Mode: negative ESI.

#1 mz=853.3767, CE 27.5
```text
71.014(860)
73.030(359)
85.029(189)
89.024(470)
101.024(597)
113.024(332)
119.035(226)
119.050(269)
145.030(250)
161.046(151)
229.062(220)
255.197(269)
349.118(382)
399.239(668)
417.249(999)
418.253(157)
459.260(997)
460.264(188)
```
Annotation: By mass alone: 119.050 C8H7O-, 119.035 C4H7O4-, 113.024 C5H5O3-, 101.024 C4H5O3-, 89.024 C3H5O3-, 85.029 C4H5O2-, 73.030 C3H5O2-, 71.014 C3H3O2-. Often a marker: 113.024 (hexuronic acid or hexose fragment), 89.024 (lactate); isomers are possible. No confident formula. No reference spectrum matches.

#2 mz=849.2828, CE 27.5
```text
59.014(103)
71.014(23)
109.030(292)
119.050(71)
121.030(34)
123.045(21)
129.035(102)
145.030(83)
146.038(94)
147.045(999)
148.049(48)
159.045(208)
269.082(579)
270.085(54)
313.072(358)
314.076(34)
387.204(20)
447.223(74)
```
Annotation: By mass alone: 129.035 C9H5O-, 119.050 C8H7O-, 109.030 C6H5O2-, 59.014 C2H3O2-. No confident formula. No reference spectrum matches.

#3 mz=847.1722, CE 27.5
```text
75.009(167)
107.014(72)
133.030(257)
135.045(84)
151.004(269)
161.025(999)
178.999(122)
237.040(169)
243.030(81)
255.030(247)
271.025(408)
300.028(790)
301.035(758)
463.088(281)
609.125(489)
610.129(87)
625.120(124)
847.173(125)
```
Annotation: By mass alone: 75.009 C2H3O3-. No confident formula. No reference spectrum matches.

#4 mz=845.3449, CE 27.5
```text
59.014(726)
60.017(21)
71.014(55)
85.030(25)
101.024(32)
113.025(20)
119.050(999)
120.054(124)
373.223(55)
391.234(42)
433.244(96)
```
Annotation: By mass alone: 119.050 C8H7O-, 71.014 C3H3O2-, 59.014 C2H3O2-. No confident formula. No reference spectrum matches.

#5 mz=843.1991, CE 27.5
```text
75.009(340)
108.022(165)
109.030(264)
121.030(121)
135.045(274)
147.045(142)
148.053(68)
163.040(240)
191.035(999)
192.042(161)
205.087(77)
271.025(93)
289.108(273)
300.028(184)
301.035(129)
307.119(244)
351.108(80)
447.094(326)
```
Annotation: By mass alone: 109.030 C6H5O2-, 75.009 C2H3O3-. No confident formula. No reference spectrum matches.

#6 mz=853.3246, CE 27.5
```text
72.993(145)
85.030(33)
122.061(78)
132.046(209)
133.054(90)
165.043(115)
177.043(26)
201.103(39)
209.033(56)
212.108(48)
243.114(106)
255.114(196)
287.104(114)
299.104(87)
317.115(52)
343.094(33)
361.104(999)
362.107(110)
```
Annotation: By mass alone: 132.046 C8H6NO-, 122.061 C7H8NO-, 72.993 C2HO3-. No confident formula. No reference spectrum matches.

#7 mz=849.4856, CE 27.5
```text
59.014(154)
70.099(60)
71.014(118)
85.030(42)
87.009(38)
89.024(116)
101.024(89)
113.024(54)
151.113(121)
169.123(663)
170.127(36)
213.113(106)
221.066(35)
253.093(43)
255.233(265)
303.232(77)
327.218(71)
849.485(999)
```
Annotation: C42H73O17-; most likely C42H74O17 as [M-H]-. No structure assigned.
Peaks: m/z 59.014 C2H3O2-; m/z 71.014 C3H3O2-; m/z 85.030 C4H5O2-; m/z 87.009 C3H3O3-; m/z 89.024 C3H5O3-; m/z 101.024 C4H5O3-; m/z 113.024 C5H5O3-; m/z 151.113 C10H15O-; m/z 169.123 C10H17O2-; m/z 213.113 C11H17O4-; m/z 255.233 C16H31O2-; m/z 327.218 C18H31O5-; m/z 849.485 C42H73O17- precursor

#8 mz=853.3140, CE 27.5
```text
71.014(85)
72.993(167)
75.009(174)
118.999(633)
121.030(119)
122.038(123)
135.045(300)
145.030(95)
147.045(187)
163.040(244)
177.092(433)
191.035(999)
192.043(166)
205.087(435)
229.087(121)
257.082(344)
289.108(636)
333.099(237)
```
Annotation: By mass alone: 75.009 C2H3O3-, 72.993 C2HO3-, 71.014 C3H3O2-. No confident formula. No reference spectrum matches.

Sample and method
Species named by the depositors: Nephrolepis auriculata
MS platform: Q Exactive
Title: Reference metabolome of Nephrolepis auriculata, several tissues, redundant spectra removed
